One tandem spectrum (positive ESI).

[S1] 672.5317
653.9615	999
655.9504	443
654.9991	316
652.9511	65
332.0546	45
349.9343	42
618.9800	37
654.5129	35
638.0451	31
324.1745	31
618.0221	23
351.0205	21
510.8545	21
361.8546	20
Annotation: Reads as inorganic or metal-containing ion. (p = 0.65). Retention 5.1 min.

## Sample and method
Organism: Fungi
MS platform: amaZon X
Preparation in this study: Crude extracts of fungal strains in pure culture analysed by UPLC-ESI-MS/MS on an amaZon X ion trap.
Material: crude extract of pure fungal culture
Setting: root endosphere isolate
Method: UPLC-ESI-MS/MS, amaZon X
Study: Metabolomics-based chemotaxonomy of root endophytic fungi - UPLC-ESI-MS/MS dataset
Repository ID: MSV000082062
